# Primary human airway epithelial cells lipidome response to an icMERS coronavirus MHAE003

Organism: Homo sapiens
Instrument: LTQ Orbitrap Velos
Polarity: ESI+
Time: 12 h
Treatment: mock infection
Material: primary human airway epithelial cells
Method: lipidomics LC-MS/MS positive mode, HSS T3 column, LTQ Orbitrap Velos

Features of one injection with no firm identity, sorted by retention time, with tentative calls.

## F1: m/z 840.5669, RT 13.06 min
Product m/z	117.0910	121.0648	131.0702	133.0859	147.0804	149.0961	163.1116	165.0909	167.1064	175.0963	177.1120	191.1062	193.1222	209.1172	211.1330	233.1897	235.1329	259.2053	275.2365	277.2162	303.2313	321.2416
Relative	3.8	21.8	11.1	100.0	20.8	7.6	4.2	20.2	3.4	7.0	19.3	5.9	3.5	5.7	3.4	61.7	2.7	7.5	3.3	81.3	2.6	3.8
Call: C42H82NO15+; most likely C42H78O15 as [M+NH4]+. No structure assigned. Confidence 0.90.
Possible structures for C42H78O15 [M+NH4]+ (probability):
Triton X-100.14, CC(C)(C)CC(C)(C)c1ccc(OCCOCCOCCOCCOCCOCCOCCOCCOCCOCCOCCOCCOCCOCCO)cc1 45%
CCCCCCCCc1ccc(OCCOCCOCCOCCOCCOCCOCCOCCOCCOCCOCCOCCOCCOCCO)cc1 15%
none of these 40%
Peak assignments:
121.0648: C8H9O+
131.0702: C6H11O3+
133.0859: C6H13O3+
147.0804: C10H11O+
149.0961: C10H13O+
163.1116: C11H15O+
165.0909: C10H13O2+
175.0963: C8H15O4+
177.1120: C8H17O4+
191.1062: C12H15O2+
209.1172: C12H17O3+
233.1897: C16H25O+
259.2053: C18H27O+
277.2162: C18H29O2+

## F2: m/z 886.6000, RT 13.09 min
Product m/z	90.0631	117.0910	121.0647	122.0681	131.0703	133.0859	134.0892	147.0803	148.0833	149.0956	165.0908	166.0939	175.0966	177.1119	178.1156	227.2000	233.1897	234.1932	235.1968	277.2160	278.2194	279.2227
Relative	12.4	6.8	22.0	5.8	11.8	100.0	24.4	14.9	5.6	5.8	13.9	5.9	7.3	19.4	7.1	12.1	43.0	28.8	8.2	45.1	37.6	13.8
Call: Tentative composition C44H86NO16+. The selected precursor is its M+2 isotope peak. Confidence 0.50.

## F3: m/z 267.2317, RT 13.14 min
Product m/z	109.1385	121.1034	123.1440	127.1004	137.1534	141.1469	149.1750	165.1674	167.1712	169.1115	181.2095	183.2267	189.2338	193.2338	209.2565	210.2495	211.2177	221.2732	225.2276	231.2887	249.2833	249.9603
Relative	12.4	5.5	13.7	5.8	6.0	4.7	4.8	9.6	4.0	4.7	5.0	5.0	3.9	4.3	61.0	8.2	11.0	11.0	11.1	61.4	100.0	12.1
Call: Tentative composition C17H31O2+. Much of the strong signal is not assigned to this ion.

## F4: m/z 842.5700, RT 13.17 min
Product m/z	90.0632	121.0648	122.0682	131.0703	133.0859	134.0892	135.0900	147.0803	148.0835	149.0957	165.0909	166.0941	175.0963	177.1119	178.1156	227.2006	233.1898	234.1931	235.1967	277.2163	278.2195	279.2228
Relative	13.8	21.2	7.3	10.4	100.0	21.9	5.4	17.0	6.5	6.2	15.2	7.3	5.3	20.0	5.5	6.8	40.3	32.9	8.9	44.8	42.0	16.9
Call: Tentative composition C42H82NO15+. The selected precursor is its M+2 isotope peak. Confidence 0.67.

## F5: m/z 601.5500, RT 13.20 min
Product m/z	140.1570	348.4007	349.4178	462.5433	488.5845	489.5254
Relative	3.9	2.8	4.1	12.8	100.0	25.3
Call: Likely inorganic or metal-containing ion. Confidence 0.80.

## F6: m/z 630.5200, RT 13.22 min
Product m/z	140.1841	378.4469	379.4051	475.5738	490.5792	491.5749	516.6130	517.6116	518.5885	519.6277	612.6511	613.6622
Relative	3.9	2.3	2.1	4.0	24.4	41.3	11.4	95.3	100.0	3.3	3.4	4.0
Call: Likely inorganic or metal-containing ion. A better scan would help confirm this. Confidence 0.72.

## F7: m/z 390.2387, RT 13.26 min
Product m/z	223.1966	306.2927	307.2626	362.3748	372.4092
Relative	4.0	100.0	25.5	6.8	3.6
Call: Tentative composition C21H32N3O4+. A better scan would help confirm this. Much of the strong signal is not assigned to this ion.

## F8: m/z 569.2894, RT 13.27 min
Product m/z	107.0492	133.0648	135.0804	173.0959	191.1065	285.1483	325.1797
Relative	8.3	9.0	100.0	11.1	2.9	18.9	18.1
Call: [M+H]+ of C36H40O6; a weak lead is CC(C)(c1ccc(O)cc1)c1ccc(OCC(O)COc2ccc(C(C)(C)c3ccc(OCC4CO4)cc3)cc2)cc1 or something close to it. Class: Benzene and substituted derivatives. Confidence 0.51.
Possible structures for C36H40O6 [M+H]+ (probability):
CC1(C)c2ccc(cc2)OCC(O)COc2ccc(cc2)C(C)(C)c2ccc(cc2)OCC(O)COc2ccc1cc2 30%
CC(C)(c1ccc(O)cc1)c1ccc(OCC(O)COc2ccc(C(C)(C)c3ccc(OCC4CO4)cc3)cc2)cc1 25%
none of these 45%
Peak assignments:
107.0492: C7H7O+
133.0648: C9H9O+
135.0804: C9H11O+
173.0959: C12H13O+
285.1483: C18H21O3+
325.1797: C21H25O3+

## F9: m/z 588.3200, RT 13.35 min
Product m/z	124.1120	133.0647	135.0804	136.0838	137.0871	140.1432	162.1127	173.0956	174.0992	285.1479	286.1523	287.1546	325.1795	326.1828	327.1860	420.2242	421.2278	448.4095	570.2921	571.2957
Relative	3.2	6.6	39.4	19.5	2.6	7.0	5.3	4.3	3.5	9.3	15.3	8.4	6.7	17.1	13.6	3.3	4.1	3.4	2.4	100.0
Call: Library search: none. Formula: undetermined. Mass differences fit NH3 to 571.2957. By mass alone: 140.1432 C9H18N+.

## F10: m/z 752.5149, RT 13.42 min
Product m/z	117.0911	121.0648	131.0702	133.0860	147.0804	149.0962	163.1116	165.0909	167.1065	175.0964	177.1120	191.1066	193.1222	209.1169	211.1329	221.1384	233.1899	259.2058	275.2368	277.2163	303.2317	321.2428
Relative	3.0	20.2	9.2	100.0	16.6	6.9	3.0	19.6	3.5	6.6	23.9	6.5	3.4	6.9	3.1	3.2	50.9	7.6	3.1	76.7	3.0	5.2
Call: [M+NH4]+ of C38H70O13; a weak lead is CC(C)(C)CC(C)(C)c1ccc(OCCOCCOCCOCCOCCOCCOCCOCCOCCOCCOCCOCCO)cc1 or something close to it. Confidence 0.51.
Possible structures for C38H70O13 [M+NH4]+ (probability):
CC(C)(C)CC(C)(C)c1ccc(OCCOCCOCCOCCOCCOCCOCCOCCOCCOCCOCCOCCO)cc1 42%
CCCCCCCCc1ccc(OCCOCCOCCOCCOCCOCCOCCOCCOCCOCCOCCOCCO)cc1 17%
none of these 41%
Peak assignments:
121.0648: C8H9O+
131.0702: C6H11O3+
133.0860: C6H13O3+
147.0804: C10H11O+
149.0962: C10H13O+
165.0909: C10H13O2+
175.0964: C8H15O4+
177.1120: C8H17O4+
191.1066: C12H15O2+
209.1169: C12H17O3+
233.1899: C16H25O+
259.2058: C18H27O+
277.2163: C18H29O2+
321.2428: C20H33O3+

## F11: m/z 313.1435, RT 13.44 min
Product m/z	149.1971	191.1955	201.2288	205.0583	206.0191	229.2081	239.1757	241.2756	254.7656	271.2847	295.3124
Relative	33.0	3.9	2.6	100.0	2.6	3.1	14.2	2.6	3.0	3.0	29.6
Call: The ion is C19H21O4+. A better scan would help confirm this. Much of the strong signal is not assigned to this ion.

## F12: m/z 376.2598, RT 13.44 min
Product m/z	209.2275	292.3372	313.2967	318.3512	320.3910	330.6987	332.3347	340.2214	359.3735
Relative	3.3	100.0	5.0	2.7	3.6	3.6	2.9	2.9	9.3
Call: Tentative composition C21H34N3O3+. A better scan would help confirm this.

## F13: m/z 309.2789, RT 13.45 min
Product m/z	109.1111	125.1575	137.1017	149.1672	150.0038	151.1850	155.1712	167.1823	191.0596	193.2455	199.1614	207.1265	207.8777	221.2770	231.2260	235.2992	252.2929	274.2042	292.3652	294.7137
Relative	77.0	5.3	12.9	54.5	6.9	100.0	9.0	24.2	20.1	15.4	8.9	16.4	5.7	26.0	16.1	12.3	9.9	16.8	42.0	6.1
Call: The ion is C20H37O2+. A better scan would help confirm this. Much of the strong signal is not assigned to this ion.

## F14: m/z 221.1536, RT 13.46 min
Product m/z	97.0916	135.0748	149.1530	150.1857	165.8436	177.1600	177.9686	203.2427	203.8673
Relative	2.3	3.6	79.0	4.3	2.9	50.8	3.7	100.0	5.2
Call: The ion is C14H21O2+. A better scan would help confirm this.

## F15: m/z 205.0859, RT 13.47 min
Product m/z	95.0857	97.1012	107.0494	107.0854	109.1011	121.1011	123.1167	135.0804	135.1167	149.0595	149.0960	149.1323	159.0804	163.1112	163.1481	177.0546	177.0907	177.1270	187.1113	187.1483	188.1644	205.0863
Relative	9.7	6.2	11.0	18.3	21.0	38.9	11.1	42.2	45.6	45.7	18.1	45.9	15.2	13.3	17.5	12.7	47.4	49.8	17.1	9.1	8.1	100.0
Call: Tentative composition C12H13O3+.

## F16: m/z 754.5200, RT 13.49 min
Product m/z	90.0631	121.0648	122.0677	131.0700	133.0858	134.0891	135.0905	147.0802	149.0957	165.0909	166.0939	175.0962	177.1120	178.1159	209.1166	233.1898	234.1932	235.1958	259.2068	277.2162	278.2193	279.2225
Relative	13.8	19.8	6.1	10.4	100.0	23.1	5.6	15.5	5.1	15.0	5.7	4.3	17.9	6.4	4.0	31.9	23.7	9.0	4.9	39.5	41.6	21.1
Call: Tentative composition C38H74NO13+. The selected precursor is its M+2 isotope peak. Confidence 0.65.

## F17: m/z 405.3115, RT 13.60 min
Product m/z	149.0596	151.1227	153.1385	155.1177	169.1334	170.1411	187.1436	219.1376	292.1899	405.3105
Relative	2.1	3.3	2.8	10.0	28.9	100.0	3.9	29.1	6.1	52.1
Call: Tentative composition C24H41N2O3+. A better scan would help confirm this. Confidence 0.76.
Peak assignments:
155.1177: C8H15N2O+
169.1334: C9H17N2O+
219.1376: C14H19O2+
292.1899: C17H26NO3+
405.3105: C24H41N2O3+ precursor

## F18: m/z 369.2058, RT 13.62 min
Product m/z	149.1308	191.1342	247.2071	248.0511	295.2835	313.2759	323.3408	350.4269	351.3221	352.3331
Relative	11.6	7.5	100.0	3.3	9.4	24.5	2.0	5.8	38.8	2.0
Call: The ion is C23H29O4+. A better scan would help confirm this.

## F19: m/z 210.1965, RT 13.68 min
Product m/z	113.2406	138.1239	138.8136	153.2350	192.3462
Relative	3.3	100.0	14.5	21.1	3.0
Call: The ion is C12H24N3+. A better scan would help confirm this. Much of the strong signal is not assigned to this ion.

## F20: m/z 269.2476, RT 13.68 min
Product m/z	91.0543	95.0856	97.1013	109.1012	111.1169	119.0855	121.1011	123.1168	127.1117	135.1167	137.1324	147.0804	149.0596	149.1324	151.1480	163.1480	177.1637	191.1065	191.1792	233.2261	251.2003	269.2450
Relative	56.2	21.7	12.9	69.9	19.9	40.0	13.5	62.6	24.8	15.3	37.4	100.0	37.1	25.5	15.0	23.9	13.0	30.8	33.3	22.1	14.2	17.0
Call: C17H33O2+; most likely C17H32O2 as [M+H]+. No structure assigned. Confidence 0.85.
Peak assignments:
91.0543: C7H7+
95.0856: C7H11+
97.1013: C7H13+
109.1012: C8H13+
111.1169: C8H15+
119.0855: C9H11+
121.1011: C9H13+
123.1168: C9H15+
127.1117: C8H15O+
135.1167: C10H15+
137.1324: C10H17+
151.1480: C11H19+
191.1792: C14H23+ (loss of C3H10O2)
233.2261: C17H29+ (loss of 2 H2O)
269.2450: C17H33O2+ precursor

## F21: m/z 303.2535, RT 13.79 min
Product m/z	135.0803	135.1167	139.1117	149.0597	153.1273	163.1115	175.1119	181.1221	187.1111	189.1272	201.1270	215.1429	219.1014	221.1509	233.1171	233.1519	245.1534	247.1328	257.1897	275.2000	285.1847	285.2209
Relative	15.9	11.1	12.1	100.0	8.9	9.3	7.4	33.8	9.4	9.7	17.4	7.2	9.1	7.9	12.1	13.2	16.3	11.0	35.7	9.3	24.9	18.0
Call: Tentative composition C17H35O4+. A better scan would help confirm this.

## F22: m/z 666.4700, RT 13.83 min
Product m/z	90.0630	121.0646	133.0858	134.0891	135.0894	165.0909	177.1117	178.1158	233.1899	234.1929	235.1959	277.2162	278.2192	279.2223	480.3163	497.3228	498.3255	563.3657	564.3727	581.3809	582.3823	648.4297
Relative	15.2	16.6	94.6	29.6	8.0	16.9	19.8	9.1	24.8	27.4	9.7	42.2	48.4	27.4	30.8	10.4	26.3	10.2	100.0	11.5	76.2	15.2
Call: Tentative composition C32H69NNaO11+. Another ion of the same compound would help confirm this. Confidence 0.69.
Peak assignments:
121.0646: C8H9O+
133.0858: C6H13O3+
165.0909: C10H13O2+
177.1117: C8H17O4+
233.1899: C16H25O+
277.2162: C18H29O2+
498.3255: C23H48NO10+
564.3727: C26H55NNaO10+
